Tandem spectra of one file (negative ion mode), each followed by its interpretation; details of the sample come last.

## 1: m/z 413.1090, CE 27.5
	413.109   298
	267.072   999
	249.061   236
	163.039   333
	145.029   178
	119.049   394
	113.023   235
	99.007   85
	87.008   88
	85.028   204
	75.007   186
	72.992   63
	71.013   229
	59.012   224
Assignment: Formula candidates: C20H18FN4O3S-, score 0.88. The first would be C20H19FN4O3S as [M-H]-. Under C20H18FN4O3S-: main product ions: 249.061 C11H10FN4S-, 163.039 C9H7O3-. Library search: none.

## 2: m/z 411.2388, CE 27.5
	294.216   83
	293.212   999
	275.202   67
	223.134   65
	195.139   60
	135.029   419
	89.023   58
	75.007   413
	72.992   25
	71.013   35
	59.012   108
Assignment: Ion formula probably C22H35O7-. The call may need more than this one scan.
Fragment ions: 135.029 C4H7O5-; 195.139 C12H19O2-; 223.134 C13H19O3-; 275.202 C18H27O2-; 293.212 C18H29O3-

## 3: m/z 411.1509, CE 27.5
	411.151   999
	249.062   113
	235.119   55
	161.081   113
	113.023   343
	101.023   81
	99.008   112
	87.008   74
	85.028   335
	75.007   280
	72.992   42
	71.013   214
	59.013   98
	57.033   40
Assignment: Mass differences fit C6H8O6 to 235.119. Formula candidates: C17H23N4O8-, score 0.08. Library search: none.

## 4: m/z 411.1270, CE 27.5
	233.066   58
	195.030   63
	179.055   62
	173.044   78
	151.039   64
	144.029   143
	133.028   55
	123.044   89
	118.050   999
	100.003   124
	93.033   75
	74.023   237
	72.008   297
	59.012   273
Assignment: Likely N6-Threonylcarbamoyladenosine, CC(O)C(NC(=O)Nc1ncnc2c1ncn2C1OC(CO)C(O)C1O)C(=O)O (C15H20N6O8, [M-H]-).
Fragment ions: 195.030 C9H7O5-
Chance of each structure for C15H20N6O8 [M-H]-: N6-Threonylcarbamoyladenosine, CC(O)C(NC(=O)Nc1ncnc2c1ncn2C1OC(CO)C(O)C1O)C(=O)O: 0.80; other: 0.20

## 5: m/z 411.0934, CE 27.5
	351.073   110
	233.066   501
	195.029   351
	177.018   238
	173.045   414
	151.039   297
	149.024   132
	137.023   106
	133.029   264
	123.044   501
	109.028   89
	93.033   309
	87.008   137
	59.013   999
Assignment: Mass differences fit C2H4O2 to 351.073. No confident formula. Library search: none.

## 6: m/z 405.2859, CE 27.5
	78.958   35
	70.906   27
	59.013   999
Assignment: Ion formula probably C21H41O7-.

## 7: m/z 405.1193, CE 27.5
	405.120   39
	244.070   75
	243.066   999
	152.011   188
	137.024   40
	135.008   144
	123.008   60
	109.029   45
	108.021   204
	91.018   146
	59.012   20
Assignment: Mass differences fit C6H10O5 to 243.066. Small ions: 108.021 C4H2N3O-. No confident formula. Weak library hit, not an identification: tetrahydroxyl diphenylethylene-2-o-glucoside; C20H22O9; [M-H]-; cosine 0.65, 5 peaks.

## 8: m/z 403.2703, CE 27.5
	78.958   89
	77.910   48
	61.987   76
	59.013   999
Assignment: Ion formula probably C21H39O7-.

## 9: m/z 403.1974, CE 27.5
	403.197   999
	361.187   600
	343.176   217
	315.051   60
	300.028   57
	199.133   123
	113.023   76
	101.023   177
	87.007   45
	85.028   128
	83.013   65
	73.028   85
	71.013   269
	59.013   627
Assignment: Ion formula probably C19H31O9-. The call may need more than this one scan.

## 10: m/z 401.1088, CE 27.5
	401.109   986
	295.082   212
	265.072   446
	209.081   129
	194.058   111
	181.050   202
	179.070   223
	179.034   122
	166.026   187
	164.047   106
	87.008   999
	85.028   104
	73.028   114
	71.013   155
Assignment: Small ions: 166.026 C6H4N3O3-. No confident formula. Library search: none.

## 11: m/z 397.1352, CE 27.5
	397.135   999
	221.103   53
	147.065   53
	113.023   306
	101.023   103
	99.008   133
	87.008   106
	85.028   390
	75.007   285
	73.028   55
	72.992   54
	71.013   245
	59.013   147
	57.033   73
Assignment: Mass differences fit C6H8O6 to 221.103. No confident formula. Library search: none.

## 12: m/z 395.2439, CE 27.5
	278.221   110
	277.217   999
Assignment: Ion formula probably C22H35O6-.
Fragment ions: 277.217 C18H29O2-

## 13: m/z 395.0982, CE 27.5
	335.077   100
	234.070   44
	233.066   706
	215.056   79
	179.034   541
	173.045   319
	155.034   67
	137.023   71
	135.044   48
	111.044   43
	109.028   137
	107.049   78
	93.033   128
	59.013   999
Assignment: Likely formula C18H20O10 ([M-H]-, ion C18H19O10-). Class: Organooxygen compounds.
Fragment ions: 135.044 C8H7O2-; 155.034 C7H7O4-; 173.045 C7H9O5-; 179.034 C9H7O4-; 215.056 C9H11O6-; 233.066 C9H13O7-; 335.077 C16H15O8- loss of C2H4O2
Chance of each structure for C18H20O10 [M-H]-: CC(=O)OC1C(O)CC(O)(C(=O)O)CC1OC(=O)C=Cc1ccc(O)c(O)c1: 0.10; CC(=O)OC1(C(=O)O)CC(O)C(OC(=O)C=Cc2ccc(O)c(O)c2)C(O)C1: 0.03; other: 0.87

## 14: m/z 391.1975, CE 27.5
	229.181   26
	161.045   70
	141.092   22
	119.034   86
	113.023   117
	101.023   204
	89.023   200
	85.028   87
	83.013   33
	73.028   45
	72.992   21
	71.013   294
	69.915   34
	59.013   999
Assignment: Ion formula probably C18H31O9-. The call may need more than this one scan.

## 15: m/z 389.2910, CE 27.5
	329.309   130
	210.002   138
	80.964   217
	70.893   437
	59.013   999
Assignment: Ion formula probably C21H41O6-.

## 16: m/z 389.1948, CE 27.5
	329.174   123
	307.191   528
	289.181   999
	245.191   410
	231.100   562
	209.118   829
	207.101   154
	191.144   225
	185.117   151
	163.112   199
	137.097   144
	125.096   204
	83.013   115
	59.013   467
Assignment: Mass differences fit C2H4O2 to 329.174. No confident formula. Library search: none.

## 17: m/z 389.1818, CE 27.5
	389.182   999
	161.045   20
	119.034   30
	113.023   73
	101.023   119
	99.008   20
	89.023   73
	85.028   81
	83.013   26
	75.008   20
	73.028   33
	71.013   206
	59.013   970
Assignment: Formula candidates: C19H25N4O5-, score 0.08. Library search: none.

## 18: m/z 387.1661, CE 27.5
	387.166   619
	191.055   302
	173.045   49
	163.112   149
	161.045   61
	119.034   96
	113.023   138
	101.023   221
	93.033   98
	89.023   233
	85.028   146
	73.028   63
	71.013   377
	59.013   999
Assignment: Ion formula probably C18H27O9-. The call may need more than this one scan.

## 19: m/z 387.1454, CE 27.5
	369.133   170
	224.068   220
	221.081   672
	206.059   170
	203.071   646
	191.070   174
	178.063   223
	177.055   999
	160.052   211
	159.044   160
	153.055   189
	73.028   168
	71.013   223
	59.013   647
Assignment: No confident formula. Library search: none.

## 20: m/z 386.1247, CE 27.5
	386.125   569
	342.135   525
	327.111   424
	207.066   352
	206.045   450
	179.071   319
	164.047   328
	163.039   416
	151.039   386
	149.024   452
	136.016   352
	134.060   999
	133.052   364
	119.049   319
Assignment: Ion formula probably C20H20NO7-.
Fragment ions: 134.060 C8H8NO-; 149.024 C8H5O3-; 163.039 C9H7O3-; 179.071 C10H11O3-; 206.045 C10H8NO4-; 207.066 C11H11O4-; 327.111 C18H17NO5-•; 342.135 C19H20NO5- loss of CO2; 386.125 precursor

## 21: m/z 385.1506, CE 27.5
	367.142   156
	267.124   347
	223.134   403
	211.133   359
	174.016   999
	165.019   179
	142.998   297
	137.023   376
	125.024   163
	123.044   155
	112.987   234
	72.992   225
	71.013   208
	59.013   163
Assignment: Small ions: 165.019 C8H5O4-. No confident formula. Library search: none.

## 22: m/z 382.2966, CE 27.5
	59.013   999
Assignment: Likely formula C22H41NO4 ([M-H]-, ion C22H40NO4-).

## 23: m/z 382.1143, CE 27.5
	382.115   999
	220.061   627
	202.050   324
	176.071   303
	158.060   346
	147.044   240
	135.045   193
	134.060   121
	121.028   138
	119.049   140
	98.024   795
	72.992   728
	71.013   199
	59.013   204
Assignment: Likely formula C17H21NO9 ([M-H]-, ion C17H20NO9-).

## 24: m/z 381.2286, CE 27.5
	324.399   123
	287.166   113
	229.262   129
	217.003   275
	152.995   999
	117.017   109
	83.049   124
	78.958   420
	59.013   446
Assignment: Likely formula C21H34O6 ([M-H]-, ion C21H33O6-). Some main peaks are unassigned, so the spectrum may be mixed.

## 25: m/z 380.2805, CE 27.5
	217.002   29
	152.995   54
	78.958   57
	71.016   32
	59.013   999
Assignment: Ion formula probably C22H38NO4-.

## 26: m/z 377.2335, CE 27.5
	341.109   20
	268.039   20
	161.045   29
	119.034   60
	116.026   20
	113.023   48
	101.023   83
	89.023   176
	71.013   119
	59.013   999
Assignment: Composition C22H33O5-; not identified further.

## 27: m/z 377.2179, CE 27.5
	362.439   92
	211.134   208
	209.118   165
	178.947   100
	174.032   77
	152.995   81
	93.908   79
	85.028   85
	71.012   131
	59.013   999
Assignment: Composition C18H33O8-; not identified further.

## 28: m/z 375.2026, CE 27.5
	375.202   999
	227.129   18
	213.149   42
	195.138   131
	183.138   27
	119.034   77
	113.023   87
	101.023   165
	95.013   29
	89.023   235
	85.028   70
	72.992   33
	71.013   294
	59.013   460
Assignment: Mass differences fit C6H12O6 to 195.138. Formula candidates: C19H27N4O4-, score 0.37. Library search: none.

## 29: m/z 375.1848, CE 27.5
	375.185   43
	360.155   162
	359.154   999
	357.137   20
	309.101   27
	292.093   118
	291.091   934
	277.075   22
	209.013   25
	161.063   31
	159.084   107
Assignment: Formula candidates: C18H31O6S-, score 0.21. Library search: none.

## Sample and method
Source given for the study: Albizia julibrissin
Instrument: Q Exactive
Study: Reference metabolome of Albizia julibrissin, several tissues, redundant spectra removed
